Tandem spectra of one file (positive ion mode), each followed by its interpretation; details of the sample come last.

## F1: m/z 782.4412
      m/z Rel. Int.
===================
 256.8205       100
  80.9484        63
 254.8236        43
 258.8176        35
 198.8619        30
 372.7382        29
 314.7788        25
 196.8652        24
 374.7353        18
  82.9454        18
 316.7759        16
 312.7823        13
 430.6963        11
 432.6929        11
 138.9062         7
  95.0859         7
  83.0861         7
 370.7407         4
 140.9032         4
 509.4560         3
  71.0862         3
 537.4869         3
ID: By mass alone: 95.0859 C7H11+, 83.0861 C6H11+. RT 31.6 min.

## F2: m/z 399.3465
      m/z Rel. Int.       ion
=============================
 129.0547       100 C6H9O3+
  71.0861        86  C5H11+
 111.0444        83 C6H7O2+
 296.2943        71
 101.0601        65 C5H9O2+
  85.1017        55  C6H13+
  57.0707        49   C4H9+
 147.0651        42 C6H11O4+
 353.3195        27
 109.1013        23  C8H13+
  97.1015        23  C7H13+
  95.0859        21  C7H11+
 381.3153        20
  83.0860        19  C6H11+
  81.0703        16   C6H9+
  93.0371        12
  69.0705         8   C5H9+
 159.1170         8 C12H15+
 111.1170         8  C8H15+
 191.1066         7
 115.0390         7 C5H7O3+
 245.1535         6
ID: Ion C24H47O4+, likely [M+H]+ of C24H46O4; structure open. Likely class: Fatty Acyls. (p = 0.94). RT 31.8 min.
Chance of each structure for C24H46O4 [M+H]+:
  bis(7-methyloctyl) hexanedioate, CC(C)CCCCCCOC(=O)CCCCC(=O)OCCCCCCC(C)C, p=16%
  dinonyl hexanedioate, CCCCCCCCCOC(=O)CCCCC(=O)OCCCCCCCCC, p=3%
  not listed, p=81%

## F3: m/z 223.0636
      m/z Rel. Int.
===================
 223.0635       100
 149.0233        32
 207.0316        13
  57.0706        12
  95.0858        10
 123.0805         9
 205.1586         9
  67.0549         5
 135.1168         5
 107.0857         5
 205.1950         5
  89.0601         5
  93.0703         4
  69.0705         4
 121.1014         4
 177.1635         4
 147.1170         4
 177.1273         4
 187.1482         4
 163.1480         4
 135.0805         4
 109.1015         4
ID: By mass alone: 107.0857 C8H11+, 95.0858 C7H11+, 93.0703 C7H9+, 89.0601 C4H9O2+, 69.0705 C5H9+, 67.0549 C5H7+, 57.0706 C4H9+. RT 32.0 min.

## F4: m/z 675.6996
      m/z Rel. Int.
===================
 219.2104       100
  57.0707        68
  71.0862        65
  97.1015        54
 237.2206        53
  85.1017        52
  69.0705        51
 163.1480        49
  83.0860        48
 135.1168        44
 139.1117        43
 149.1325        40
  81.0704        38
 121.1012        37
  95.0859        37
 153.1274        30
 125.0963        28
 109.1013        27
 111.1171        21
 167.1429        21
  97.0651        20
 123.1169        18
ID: Tentative formulas, best first: C46H91O2+, score 0.75. The first would be C46H90O2 as [M+H]+. Assuming C46H91O2+: fragments: 219.2104 C16H27+, 167.1429 C11H19O+, 163.1480 C12H19+, 153.1274 C10H17O+, 149.1325 C11H17+, 139.1117 C9H15O+, 135.1168 C10H15+, 125.0963 C8H13O+, 123.1169 C9H15+, 121.1012 C9H13+, 111.1171 C8H15+, 109.1013 C8H13+, 97.1015 C7H13+, 97.0651 C6H9O+, 95.0859 C7H11+, 85.1017 C6H13+, 83.0860 C6H11+, 81.0704 C6H9+, 71.0862 C5H11+, 69.0705 C5H9+, 57.0707 C4H9+. RT 32.4 min.

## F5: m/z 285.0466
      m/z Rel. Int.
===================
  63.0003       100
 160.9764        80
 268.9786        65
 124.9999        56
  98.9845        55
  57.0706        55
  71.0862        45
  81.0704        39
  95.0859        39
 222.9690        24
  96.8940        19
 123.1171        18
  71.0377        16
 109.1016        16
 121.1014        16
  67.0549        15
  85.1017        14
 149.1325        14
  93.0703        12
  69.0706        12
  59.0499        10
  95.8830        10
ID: By mass alone: 81.0704 C6H9+, 71.0862 C5H11+, 69.0706 C5H9+, 67.0549 C5H7+, 59.0499 C3H7O+, 57.0706 C4H9+. RT 32.6 min.

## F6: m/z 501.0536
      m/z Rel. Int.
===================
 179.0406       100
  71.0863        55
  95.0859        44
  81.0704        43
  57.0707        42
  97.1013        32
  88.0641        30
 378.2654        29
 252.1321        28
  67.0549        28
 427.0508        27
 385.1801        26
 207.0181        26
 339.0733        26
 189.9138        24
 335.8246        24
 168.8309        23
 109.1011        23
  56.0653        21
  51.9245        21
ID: By mass alone: 109.1011 C8H13+, 97.1013 C7H13+, 95.0859 C7H11+, 81.0704 C6H9+, 71.0863 C5H11+, 67.0549 C5H7+, 57.0707 C4H9+. RT 32.6 min.

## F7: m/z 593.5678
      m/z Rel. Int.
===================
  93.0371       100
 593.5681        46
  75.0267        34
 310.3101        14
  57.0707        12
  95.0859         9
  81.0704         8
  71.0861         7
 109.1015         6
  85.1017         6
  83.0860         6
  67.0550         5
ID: By mass alone: 109.1015 C8H13+, 95.0859 C7H11+, 85.1017 C6H13+, 83.0860 C6H11+, 81.0704 C6H9+, 71.0861 C5H11+, 67.0550 C5H7+, 57.0707 C4H9+. Tentative formulas, best first: C39H77OS+, score 0.37. RT 32.6 min.

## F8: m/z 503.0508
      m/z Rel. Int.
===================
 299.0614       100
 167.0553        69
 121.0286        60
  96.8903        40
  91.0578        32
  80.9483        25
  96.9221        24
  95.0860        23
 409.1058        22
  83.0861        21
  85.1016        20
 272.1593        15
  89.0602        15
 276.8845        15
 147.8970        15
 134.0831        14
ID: By mass alone: 95.0860 C7H11+, 89.0602 C4H9O2+, 85.1016 C6H13+, 83.0861 C6H11+. Often a marker: 89.0602 (polyethylene glycol unit); isomers are possible. RT 33.0 min.

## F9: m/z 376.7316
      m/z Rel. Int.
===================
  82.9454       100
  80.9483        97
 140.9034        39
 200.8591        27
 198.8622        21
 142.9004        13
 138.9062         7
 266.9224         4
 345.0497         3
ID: Reads as inorganic or metal-containing ion. (p = 0.80). RT 33.1 min.

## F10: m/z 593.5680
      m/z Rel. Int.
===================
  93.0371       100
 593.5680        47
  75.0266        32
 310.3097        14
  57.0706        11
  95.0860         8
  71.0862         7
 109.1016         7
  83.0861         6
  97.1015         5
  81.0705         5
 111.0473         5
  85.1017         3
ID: By mass alone: 109.1016 C8H13+, 97.1015 C7H13+, 95.0860 C7H11+, 83.0861 C6H11+, 81.0705 C6H9+, 71.0862 C5H11+, 57.0706 C4H9+. Tentative formulas, best first: C39H77OS+, score 0.33. RT 33.4 min.

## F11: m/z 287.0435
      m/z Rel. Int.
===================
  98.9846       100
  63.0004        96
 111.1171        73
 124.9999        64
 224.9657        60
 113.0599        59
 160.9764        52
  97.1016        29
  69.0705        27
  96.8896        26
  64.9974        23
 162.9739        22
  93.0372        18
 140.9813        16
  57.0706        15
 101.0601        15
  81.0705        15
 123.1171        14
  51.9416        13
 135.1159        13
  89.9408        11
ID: By mass alone: 113.0599 C6H9O2+, 101.0601 C5H9O2+, 81.0705 C6H9+, 69.0705 C5H9+, 57.0706 C4H9+. RT 33.6 min.

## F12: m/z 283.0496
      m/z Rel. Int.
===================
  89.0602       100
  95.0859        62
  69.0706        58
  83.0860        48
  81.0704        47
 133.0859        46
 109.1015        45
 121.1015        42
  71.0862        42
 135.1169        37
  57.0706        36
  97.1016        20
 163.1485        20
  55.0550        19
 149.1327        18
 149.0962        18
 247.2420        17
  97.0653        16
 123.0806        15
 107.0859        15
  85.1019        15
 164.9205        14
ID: By mass alone: 123.0806 C8H11O+, 107.0859 C8H11+, 97.1016 C7H13+, 97.0653 C6H9O+, 95.0859 C7H11+, 89.0602 C4H9O2+, 85.1019 C6H13+, 83.0860 C6H11+, 81.0704 C6H9+, 71.0862 C5H11+, 69.0706 C5H9+, 57.0706 C4H9+, 55.0550 C4H7+. Often a marker: 89.0602 (polyethylene glycol unit); isomers are possible. Tentative formulas, best first: C9H17O6P2+, score 0.27. RT 33.8 min.

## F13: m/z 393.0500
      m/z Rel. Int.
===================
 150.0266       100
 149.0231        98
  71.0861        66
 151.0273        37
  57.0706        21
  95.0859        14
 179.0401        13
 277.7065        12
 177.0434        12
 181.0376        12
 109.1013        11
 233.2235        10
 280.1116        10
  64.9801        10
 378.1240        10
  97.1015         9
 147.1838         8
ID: By mass alone: 109.1013 C8H13+, 97.1015 C7H13+, 95.0859 C7H11+, 71.0861 C5H11+, 57.0706 C4H9+. RT 33.8 min.

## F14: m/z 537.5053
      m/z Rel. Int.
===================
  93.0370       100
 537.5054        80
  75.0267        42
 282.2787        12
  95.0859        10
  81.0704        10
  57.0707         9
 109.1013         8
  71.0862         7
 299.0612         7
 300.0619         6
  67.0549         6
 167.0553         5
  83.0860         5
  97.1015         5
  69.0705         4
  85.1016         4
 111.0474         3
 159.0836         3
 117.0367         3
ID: By mass alone: 109.1013 C8H13+, 97.1015 C7H13+, 95.0859 C7H11+, 83.0860 C6H11+, 81.0704 C6H9+, 71.0862 C5H11+, 67.0549 C5H7+, 57.0707 C4H9+. Tentative formulas, best first: C35H69OS+, score 0.34. RT 33.8 min.

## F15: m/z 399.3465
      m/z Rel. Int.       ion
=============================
 129.0548       100 C6H9O3+
  71.0861        81  C5H11+
 111.0443        79 C6H7O2+
  85.1017        52  C6H13+
  57.0707        42   C4H9+
 101.0600        39 C5H9O2+
 147.0652        32 C6H11O4+
 361.8575         6
 378.1669         6
 135.8528         5
 107.1407         5
 211.8679         5
 150.8078         5
 279.8467         5
 188.8102         4
 171.2104         4 C12H27+
 191.9939         4
  56.0123         4
ID: Ion C24H47O4+, likely [M+H]+ of C24H46O4; structure open. Likely class: Fatty Acyls. (p = 0.98). RT 34.2 min.
Chance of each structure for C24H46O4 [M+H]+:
  bis(7-methyloctyl) hexanedioate, CC(C)CCCCCCOC(=O)CCCCC(=O)OCCCCCCC(C)C, p=16%
  dinonyl hexanedioate, CCCCCCCCCOC(=O)CCCCC(=O)OCCCCCCCCC, p=3%
  not listed, p=81%

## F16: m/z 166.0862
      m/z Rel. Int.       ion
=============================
 166.0862       100 C9H12NO2+ (precursor)
 123.9645        36
 138.0913        26 C8H12NO+
 120.0810        16 C8H10N+
 118.0865        11
 138.0549         8 C7H8NO2+
  74.0242         6 C2H4NO2+
 148.0756         4 C9H10NO+
  56.0502         2  C3H6N+
 124.0758         2 C7H10NO+
 149.0600         1
 125.9624         1
ID: Composition C9H12NO2+; not identified further. (p = 1.00). RT 34.3 min.

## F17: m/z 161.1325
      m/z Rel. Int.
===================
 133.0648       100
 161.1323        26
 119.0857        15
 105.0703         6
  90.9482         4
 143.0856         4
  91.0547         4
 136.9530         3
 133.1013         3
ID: Composition C12H17+; not identified further. RT 34.4 min.

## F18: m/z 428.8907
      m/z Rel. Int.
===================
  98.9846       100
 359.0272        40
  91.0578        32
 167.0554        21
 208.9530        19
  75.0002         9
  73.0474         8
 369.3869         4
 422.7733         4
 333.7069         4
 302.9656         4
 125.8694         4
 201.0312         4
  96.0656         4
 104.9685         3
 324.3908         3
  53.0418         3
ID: Composition C9H16Cl6O4P+; not identified further. RT 35.0 min.

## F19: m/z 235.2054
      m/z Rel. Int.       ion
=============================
 179.1066       100
 235.2054        79 C16H27O+ (precursor)
  57.0707        42   C4H9+
 217.1950        35 C16H25+
  95.0859        14  C7H11+
 175.1479        13 C13H19+
 109.1015        13  C8H13+
 161.1326         6 C12H17+
 191.1796         6 C14H23+
  59.0499         4  C3H7O+
 101.0601         4
 177.1634         4
ID: Tentative composition C16H27O+. This spectrum alone may not be enough to confirm it. (p = 0.83). RT 35.0 min.

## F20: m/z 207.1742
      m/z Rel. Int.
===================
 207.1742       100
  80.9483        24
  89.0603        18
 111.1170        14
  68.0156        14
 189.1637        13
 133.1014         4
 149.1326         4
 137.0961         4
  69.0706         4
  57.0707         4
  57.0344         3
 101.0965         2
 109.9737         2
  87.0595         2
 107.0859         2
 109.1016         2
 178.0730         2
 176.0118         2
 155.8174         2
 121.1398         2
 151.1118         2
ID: Composition C14H23O+; not identified further. RT 35.0 min.

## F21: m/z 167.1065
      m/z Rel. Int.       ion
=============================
 149.0233       100
 167.1064        73 C10H15O2+ (precursor)
 107.0859        56  C8H11+
 149.0961        31 C10H13O+
 121.1013        30  C9H13+
  93.0703        23   C7H9+
 109.0651        20  C7H9O+
  68.9118        13
  79.0548        11   C6H7+
 125.0599         9 C7H9O2+
 123.0805         8 C8H11O+
 149.1326         8
 125.0964         7 C8H13O+
  81.0705         7   C6H9+
 111.0808         6 C7H11O+
  98.9847         6
 131.0860         6 C10H11+
  97.0651         6  C6H9O+
  69.0705         5   C5H9+
  52.9258         5
ID: Composition C10H15O2+; not identified further. (p = 1.00). RT 35.3 min.

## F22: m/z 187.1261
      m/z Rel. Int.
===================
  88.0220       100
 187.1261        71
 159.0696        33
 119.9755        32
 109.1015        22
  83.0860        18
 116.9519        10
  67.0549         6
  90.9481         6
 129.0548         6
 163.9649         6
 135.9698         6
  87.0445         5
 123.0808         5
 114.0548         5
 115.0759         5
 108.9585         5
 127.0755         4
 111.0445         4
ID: By mass alone: 109.1015 C8H13+, 83.0860 C6H11+, 67.0549 C5H7+. RT 35.7 min.

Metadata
Mass spectrometer: Q Exactive
Run type: blank
Title: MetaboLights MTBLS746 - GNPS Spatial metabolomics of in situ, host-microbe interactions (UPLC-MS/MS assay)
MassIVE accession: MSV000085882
